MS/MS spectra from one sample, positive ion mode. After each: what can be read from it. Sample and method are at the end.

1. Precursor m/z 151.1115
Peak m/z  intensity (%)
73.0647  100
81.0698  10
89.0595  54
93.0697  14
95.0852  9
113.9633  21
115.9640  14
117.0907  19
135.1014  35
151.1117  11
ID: Ion formula C10H15O+; adduct and structure open. Some main peaks are unassigned, so the spectrum may be mixed. It comes off at 10.3 min.

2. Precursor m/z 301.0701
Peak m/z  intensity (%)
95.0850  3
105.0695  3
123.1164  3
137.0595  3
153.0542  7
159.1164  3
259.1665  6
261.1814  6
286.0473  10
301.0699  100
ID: Ion formula C16H13O6+; adduct and structure open. It comes off at 10.3 min.

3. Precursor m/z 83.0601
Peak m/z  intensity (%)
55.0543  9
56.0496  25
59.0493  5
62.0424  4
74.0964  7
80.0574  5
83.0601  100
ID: C4H7N2+; most likely C4H6N2 as [M+H]+. No structure assigned. It comes off at 10.4 min.

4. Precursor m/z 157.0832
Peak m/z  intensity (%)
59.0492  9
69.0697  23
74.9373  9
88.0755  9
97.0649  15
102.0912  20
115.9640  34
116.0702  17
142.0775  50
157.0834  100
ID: Ion formula probably C6H14NaO3+. This scan alone may not settle the call. It comes off at 10.4 min.

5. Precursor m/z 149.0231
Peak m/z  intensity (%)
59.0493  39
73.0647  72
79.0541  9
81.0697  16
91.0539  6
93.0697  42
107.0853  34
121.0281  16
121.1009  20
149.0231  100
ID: Ion formula probably C8H5O3+. Possibly formed in the source. Some main peaks are unassigned, so the spectrum may be mixed. It comes off at 10.4 min.

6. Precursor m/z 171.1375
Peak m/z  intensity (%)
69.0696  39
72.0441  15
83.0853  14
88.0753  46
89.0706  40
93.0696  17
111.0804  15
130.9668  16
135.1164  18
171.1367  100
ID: C10H19O2+; most likely C10H18O2 as [M+H]+. No structure assigned. It comes off at 10.4 min.

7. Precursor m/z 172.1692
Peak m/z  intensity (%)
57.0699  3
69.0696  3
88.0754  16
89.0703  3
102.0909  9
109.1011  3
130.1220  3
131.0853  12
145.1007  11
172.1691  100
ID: C10H22NO+; most likely C10H21NO as [M+H]+. No structure assigned. It comes off at 10.4 min.
Peak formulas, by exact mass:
  57.0699 C4H9+
  69.0696 C5H9+
  88.0754 C4H10NO+ (loss of C6H12)
  102.0909 C5H12NO+ (loss of C5H10)
  109.1011 C8H13+ (loss of C2H9NO)
  130.1220 C7H16NO+ (loss of C3H6)
  172.1691 precursor
Ranked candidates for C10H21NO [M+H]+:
  Decanamide, CCCCCCCCCC(N)=O, p=0.36
  other, p=0.64

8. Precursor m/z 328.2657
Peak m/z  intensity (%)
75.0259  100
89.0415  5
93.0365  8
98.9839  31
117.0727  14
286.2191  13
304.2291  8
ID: Ion formula probably C19H38NOS+. This scan alone may not settle the call. It comes off at 10.4 min.
Peak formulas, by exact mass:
  75.0259 C3H7S+
  89.0415 C4H9S+
  93.0365 C3H9OS+
  117.0727 C6H13S+
  286.2191 C16H32NOS+ (loss of C3H6)

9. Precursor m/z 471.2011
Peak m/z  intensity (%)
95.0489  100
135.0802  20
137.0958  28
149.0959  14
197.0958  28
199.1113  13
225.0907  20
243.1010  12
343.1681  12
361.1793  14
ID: Ion formula probably C26H31O8+. It comes off at 10.4 min.
Peak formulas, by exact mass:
  95.0489 C6H7O+
  135.0802 C9H11O+
  137.0958 C9H13O+
  149.0959 C10H13O+
  197.0958 C14H13O+
  199.1113 C14H15O+
  225.0907 C15H13O2+
  243.1010 C15H15O3+
  343.1681 C24H23O2+
  361.1793 C24H25O3+

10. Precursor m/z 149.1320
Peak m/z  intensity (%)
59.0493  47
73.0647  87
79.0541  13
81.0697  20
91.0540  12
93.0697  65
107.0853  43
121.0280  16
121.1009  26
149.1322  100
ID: Ion formula C11H17+; adduct and structure open. It comes off at 10.4 min.
Peak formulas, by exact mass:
  79.0541 C6H7+ (loss of C5H10)
  81.0697 C6H9+ (loss of C5H8)
  91.0540 C7H7+ (loss of C4H10)
  93.0697 C7H9+ (loss of C4H8)
  107.0853 C8H11+ (loss of C3H6)
  121.1009 C9H13+ (loss of C2H4)
  149.1322 precursor
Ranked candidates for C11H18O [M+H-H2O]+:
  Nopol, CC1(C)C2CC=C(CCO)C1C2, p=0.04
  3-[(1S)-4-methylcyclohex-3-en-1-yl]but-2-en-1-ol, CC1=CCC(C(C)=CCO)CC1, p=0.04
  other, p=0.92

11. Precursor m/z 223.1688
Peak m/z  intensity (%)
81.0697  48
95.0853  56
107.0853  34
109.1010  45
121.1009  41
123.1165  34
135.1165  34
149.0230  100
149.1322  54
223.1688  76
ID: Ion formula C14H23O2+; adduct and structure open. It comes off at 10.5 min.
Peak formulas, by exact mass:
  81.0697 C6H9+
  95.0853 C7H11+
  107.0853 C8H11+
  109.1010 C8H13+
  121.1009 C9H13+
  123.1165 C9H15+
  135.1165 C10H15+ (loss of C4H8O2)
  149.1322 C11H17+ (loss of C3H6O2)
  223.1688 precursor

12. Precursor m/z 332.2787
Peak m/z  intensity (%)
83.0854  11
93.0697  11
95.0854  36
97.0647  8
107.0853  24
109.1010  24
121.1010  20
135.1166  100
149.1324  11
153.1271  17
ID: C18H38NO4+; most likely C18H34O4 as [M+NH4]+. No structure assigned. It comes off at 10.5 min.
Peak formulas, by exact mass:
  83.0854 C6H11+
  93.0697 C7H9+
  95.0854 C7H11+
  97.0647 C6H9O+
  107.0853 C8H11+
  109.1010 C8H13+
  121.1010 C9H13+
  135.1166 C10H15+
  149.1324 C11H17+
  153.1271 C10H17O+
Ranked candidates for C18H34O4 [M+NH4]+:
  CC(C)CC(C)(C#CC(C)(CC(C)C)OCCO)OCCO, p=0.29
  other, p=0.71

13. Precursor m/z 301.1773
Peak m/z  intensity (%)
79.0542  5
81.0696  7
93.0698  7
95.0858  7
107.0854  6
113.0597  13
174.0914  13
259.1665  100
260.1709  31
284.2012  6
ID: C17H26NaO3+; most likely C17H26O3 as [M+Na]+. No structure assigned. This ion alone may not settle the call. It comes off at 10.5 min.
Peak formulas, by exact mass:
  79.0542 C6H7+
  81.0696 C6H9+
  93.0698 C7H9+
  95.0858 C7H11+
  107.0854 C8H11+
  113.0597 C6H9O2+
  259.1665 C15H24NaO2+ (loss of C2H2O)

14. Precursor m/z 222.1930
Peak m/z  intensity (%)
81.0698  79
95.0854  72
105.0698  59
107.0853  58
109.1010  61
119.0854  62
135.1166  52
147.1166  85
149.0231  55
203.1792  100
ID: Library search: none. No formula scored well. It comes off at 10.5 min.

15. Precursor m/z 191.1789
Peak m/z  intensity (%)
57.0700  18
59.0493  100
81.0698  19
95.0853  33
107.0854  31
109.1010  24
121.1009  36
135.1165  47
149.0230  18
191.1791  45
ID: Ion formula probably C14H23+. This scan alone may not settle the call. It comes off at 10.6 min.
Peak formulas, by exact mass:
  57.0700 C4H9+
  81.0698 C6H9+
  95.0853 C7H11+ (loss of C7H12)
  107.0854 C8H11+ (loss of C6H12)
  109.1010 C8H13+ (loss of C6H10)
  121.1009 C9H13+ (loss of C5H10)
  135.1165 C10H15+ (loss of C4H8)
  191.1791 precursor

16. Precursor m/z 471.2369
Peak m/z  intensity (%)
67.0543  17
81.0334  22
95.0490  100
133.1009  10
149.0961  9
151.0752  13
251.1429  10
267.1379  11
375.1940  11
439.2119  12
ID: Likely Methyl angolensate, C=C1C2CCC3(C)C(c4ccoc4)OC(=O)CC13OC1CC(=O)C(C)(C)C(CC(=O)OC)C12C or a close isomer (C27H34O7, [M+H]+). It comes off at 10.7 min.
Peak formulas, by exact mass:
  67.0543 C5H7+
  81.0334 C5H5O+
  95.0490 C6H7O+
  133.1009 C10H13+
  149.0961 C10H13O+
  151.0752 C9H11O2+
  251.1429 C18H19O+
  267.1379 C18H19O2+
  375.1940 C25H27O3+ (loss of C2H8O4)
  439.2119 C26H31O6+ (loss of CH4O)
Ranked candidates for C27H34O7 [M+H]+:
  Methyl angolensate, C=C1C2CCC3(C)C(c4ccoc4)OC(=O)CC13OC1CC(=O)C(C)(C)C(CC(=O)OC)C12C, p=0.11
  other, p=0.89

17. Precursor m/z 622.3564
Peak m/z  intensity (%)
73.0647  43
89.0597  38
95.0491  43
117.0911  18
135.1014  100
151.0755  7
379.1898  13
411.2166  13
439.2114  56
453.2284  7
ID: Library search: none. No formula scored well. Small ions: 151.0755 C9H11O2+, 135.1014 C6H15O3+, 117.0911 C6H13O2+, 95.0491 C6H7O+, 89.0597 C4H9O2+, 73.0647 C4H9O+. It comes off at 10.7 min.

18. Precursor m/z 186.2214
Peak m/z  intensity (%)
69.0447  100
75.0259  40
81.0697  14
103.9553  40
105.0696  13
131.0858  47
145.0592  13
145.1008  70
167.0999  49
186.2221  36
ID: Ion formula C12H28N+; adduct and structure open. Some main peaks are unassigned, so the spectrum may be mixed. It comes off at 10.7 min.

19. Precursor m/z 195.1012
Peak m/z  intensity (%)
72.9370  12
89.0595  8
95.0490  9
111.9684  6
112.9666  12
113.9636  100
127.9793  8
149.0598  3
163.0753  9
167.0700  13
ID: C11H15O3+; most likely C11H14O3 as [M+H]+. No structure assigned. Some main peaks are unassigned, so the spectrum may be mixed. It comes off at 10.7 min.

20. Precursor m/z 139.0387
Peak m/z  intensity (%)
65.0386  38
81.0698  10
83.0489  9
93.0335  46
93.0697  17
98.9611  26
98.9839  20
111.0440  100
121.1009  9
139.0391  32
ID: Tentatively 3,4-Dihydroxybenzaldehyde, O=Cc1ccc(O)c(O)c1 (C7H6O3, [M+H]+). It comes off at 10.7 min.
Peak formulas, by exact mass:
  65.0386 C5H5+ (loss of C2H2O3)
  83.0489 C5H7O+ (loss of C2O2)
  93.0335 C6H5O+ (loss of CH2O2)
  111.0440 C6H7O2+ (loss of CO)
  139.0391 precursor
Ranked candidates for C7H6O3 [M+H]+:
  3,4-Dihydroxybenzaldehyde, O=Cc1ccc(O)c(O)c1, p=0.59
  2,3-Dihydroxybenzaldehyde, O=Cc1cccc(O)c1O, p=0.06
  2,5-Dihydroxybenzaldehyde, O=Cc1cc(O)ccc1O, p=0.04
  other, p=0.31

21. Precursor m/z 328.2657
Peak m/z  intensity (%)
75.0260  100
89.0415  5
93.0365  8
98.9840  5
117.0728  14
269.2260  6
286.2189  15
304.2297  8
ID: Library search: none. Tentative formulas, best first: C19H38NOS+ (63% of fragment height). Losses from the precursor: C3H6 to 286.2189. It comes off at 10.8 min.

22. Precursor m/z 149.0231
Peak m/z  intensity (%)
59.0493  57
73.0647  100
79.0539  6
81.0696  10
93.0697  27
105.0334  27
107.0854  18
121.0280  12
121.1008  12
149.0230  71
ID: Ion formula probably C8H5O3+. Possibly formed in the source. Some main peaks are unassigned, so the spectrum may be mixed. It comes off at 10.8 min.

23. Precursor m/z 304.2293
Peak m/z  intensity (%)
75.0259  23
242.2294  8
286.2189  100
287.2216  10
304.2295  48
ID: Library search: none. Tentative formulas, best first: C16H34NO2S+ (81% of fragment height). Losses from the precursor: H2O to 286.2189. It comes off at 10.8 min.

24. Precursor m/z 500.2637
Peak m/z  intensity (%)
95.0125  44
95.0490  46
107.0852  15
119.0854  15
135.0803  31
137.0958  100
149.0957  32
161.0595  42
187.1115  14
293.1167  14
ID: Tentatively Gedunin, CC(=O)OC1CC2C(C)(C)C(=O)C=CC2(C)C2CCC3(C)C(c4ccoc4)OC(=O)C4OC43C12C or a related isomer (C28H34O7, [M+NH4]+). It comes off at 10.8 min.
Peak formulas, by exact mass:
  95.0125 C5H3O2+
  95.0490 C6H7O+
  107.0852 C8H11+
  119.0854 C9H11+
  135.0803 C9H11O+
  137.0958 C9H13O+
  149.0957 C10H13O+
  161.0595 C10H9O2+
  187.1115 C13H15O+
  293.1167 C19H17O3+
Ranked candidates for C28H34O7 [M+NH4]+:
  Gedunin, CC(=O)OC1CC2C(C)(C)C(=O)C=CC2(C)C2CCC3(C)C(c4ccoc4)OC(=O)C4OC43C12C, p=0.16
  CC(=O)OC1CC2C(C)(C)C=CC(=O)C2(C)C2CCC3(C)C(c4ccoc4)OC(=O)C4OC43C12C, p=0.04
  other, p=0.80

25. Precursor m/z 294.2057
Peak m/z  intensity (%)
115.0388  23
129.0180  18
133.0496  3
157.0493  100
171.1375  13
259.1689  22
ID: Ion formula probably C17H28NO3+. Some main peaks are unassigned, so the spectrum may be mixed. It comes off at 10.8 min.

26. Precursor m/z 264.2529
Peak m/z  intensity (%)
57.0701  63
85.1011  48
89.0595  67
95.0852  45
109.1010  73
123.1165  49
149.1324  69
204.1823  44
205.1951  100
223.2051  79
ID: C14H34NO3+; most likely C14H30O3 as [M+NH4]+. No structure assigned. Class: Organooxygen compounds. This scan alone may not settle the call. It comes off at 10.8 min.
Peak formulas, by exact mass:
  57.0701 C4H9+
  85.1011 C6H13+
  95.0852 C7H11+
  109.1010 C8H13+
  123.1165 C9H15+
Ranked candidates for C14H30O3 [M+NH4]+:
  2-(2-decoxyethoxy)ethanol, CCCCCCCCCCOCCOCCO, p=0.12
  2-[2-(7-methylnonoxy)ethoxy]ethanol, CCC(C)CCCCCCOCCOCCO, p=0.09
  2-[2-(8-methylnonoxy)ethoxy]ethanol, CC(C)CCCCCCCOCCOCCO, p=0.04
  2-[2-(3-methylnonoxy)ethoxy]ethanol, CCCCCCC(C)CCOCCOCCO, p=0.03
  other, p=0.72

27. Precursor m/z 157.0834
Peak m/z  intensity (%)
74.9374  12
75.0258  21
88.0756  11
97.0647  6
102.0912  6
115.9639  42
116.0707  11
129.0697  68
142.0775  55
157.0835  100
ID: Ion formula C6H14NaO3+; adduct and structure open. This ion alone may not settle the call. Some main peaks are unassigned, so the spectrum may be mixed. It comes off at 10.8 min.

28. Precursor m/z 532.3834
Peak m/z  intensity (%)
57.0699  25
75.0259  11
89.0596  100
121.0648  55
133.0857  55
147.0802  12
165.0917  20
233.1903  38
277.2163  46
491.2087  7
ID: Likely CC(C)(C)CC(C)(C)c1ccc(OCCOCCOCCOCCOCCOCCOCCO)cc1 (C28H50O8, [M+NH4]+). Class: Benzene and substituted derivatives. It comes off at 10.8 min.
Peak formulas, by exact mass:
  57.0699 C4H9+ (piece *C(C)(C)C)
  121.0648 C8H9O+
  147.0802 C10H11O+
  165.0917 C10H13O2+
  233.1903 C16H25O+ (piece *CCOc1ccc(C(C)(C)CC(C)(C)C)cc1)
  277.2163 C18H29O2+ (piece *CCOCCOc1ccc(C(C)(C)CC(C)(C)C)cc1)
Ranked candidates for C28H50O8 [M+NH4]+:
  CC(C)(C)CC(C)(C)c1ccc(OCCOCCOCCOCCOCCOCCOCCO)cc1, p=0.77
  other, p=0.23

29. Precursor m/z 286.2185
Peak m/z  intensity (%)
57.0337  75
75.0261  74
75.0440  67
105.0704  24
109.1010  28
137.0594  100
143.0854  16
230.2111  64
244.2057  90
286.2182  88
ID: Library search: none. No formula scored well. Small ions: 109.1010 C8H13+, 75.0440 C3H7O2+, 57.0337 C3H5O+. It comes off at 10.9 min.

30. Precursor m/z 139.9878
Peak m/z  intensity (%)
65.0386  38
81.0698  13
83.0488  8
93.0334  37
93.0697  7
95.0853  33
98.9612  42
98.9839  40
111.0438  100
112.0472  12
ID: Likely inorganic or metal-containing ion. This scan alone may not settle the call. It comes off at 10.9 min.

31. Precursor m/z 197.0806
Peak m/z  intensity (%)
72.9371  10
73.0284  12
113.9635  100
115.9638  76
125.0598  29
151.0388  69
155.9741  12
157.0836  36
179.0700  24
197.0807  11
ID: C10H13O4+; most likely C10H12O4 as [M+H]+. No structure assigned. Some main peaks are unassigned, so the spectrum may be mixed. It comes off at 10.9 min.

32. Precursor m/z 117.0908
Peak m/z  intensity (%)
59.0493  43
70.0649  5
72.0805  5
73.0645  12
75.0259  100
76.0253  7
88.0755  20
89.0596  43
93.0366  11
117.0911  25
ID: Ion formula probably C6H13O2+. Possibly formed in the source. It comes off at 10.9 min.

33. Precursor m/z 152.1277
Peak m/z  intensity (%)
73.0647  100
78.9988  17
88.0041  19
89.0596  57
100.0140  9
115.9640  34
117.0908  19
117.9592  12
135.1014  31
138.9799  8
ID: Tentatively 2-(2-Ethoxyethoxy)ethanol, CCOCCOCCO (C6H14O3, [M+NH4]+). Class: Organooxygen compounds. It comes off at 11.0 min.
Peak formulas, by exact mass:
  73.0647 C4H9O+ (loss of C2H9NO2)
  89.0596 C4H9O2+ (loss of C2H9NO)
  117.0908 C6H13O2+ (loss of H2O + NH3)
  135.1014 C6H15O3+ (loss of NH3)
Ranked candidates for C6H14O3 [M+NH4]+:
  2-(2-Ethoxyethoxy)ethanol, CCOCCOCCO, p=0.67
  other, p=0.33

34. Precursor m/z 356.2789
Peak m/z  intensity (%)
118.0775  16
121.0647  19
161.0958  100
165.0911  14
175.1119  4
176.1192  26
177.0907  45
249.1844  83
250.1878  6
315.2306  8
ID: Tentatively 1,4-bis(2-tert-butylperoxypropan-2-yl)benzene, CC(C)(C)OOC(C)(C)c1ccc(C(C)(C)OOC(C)(C)C)cc1 (C20H34O4, [M+NH4]+). It comes off at 11.0 min.
Peak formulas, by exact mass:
  118.0775 C9H10+•
  121.0647 C8H9O+
  161.0958 C11H13O+
  165.0911 C10H13O2+
  175.1119 C12H15O+
  176.1192 C12H16O+•
  177.0907 C11H13O2+
Ranked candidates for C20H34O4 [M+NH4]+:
  1,4-bis(2-tert-butylperoxypropan-2-yl)benzene, CC(C)(C)OOC(C)(C)c1ccc(C(C)(C)OOC(C)(C)C)cc1, p=0.55
  other, p=0.45

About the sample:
The study covers: Aspergillaceae sp., Meruliaceae sp.
Instrument: Q Exactive Plus
Sample metadata: extract: 50/50 methanol/water; material: unwetted wood shavings
Data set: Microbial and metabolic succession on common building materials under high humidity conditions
Keywords: metabolomics, built environment, wood
